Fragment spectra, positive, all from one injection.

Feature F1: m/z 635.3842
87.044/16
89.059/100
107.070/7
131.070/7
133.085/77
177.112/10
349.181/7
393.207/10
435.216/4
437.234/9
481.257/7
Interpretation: Likely HO-PEG14-OH, OCCOCCOCCOCCOCCOCCOCCOCCOCCOCCOCCOCCOCCOCCO (C28H58O15, [M+H]+). (p = 0.81). Retention time: 324 s.
Assigned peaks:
- 177.112 = C8H17O4+
- 131.070 = C6H11O3+
- 107.070 = C4H11O3+
- 89.059 = C4H9O2+
- 87.044 = C4H7O2+
Structure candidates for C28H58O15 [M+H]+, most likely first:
- HO-PEG14-OH, OCCOCCOCCOCCOCCOCCOCCOCCOCCOCCOCCOCCOCCOCCO: 0.81
- none of these: 0.19

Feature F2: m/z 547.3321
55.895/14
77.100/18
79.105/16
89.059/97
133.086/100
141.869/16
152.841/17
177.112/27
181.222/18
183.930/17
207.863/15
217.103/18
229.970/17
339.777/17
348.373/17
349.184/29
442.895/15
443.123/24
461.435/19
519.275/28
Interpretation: Likely dodecaethylene glycol, OCCOCCOCCOCCOCCOCCOCCOCCOCCOCCOCCOCCO (C24H50O13, [M+H]+). Retention time: 303 s.

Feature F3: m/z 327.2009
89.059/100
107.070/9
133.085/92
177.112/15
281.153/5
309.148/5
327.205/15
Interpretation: [M+H]+ of C14H30O8; probably heptaethylene glycol, OCCOCCOCCOCCOCCOCCOCCO or a near isomer. (p = 0.80). Retention time: 317 s.
Assigned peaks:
- 177.112 = C8H17O4+ (loss of C6H14O4)
- 107.070 = C4H11O3+
- 89.059 = C4H9O2+
Structure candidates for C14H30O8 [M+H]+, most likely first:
- heptaethylene glycol, OCCOCCOCCOCCOCCOCCOCCO: 0.42
- none of these: 0.58

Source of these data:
Source given for the study: environmental samples
Mass spectrometer: LTQ Orbitrap Elite
Material: seawater or river water
Setting: pier ocean water
Extract: PPL solid-phase extraction
Method: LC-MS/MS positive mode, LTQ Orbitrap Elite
Latitude and longitude as deposited: 32.58 N, 117.14 W
Site: Imperial Beach
Project: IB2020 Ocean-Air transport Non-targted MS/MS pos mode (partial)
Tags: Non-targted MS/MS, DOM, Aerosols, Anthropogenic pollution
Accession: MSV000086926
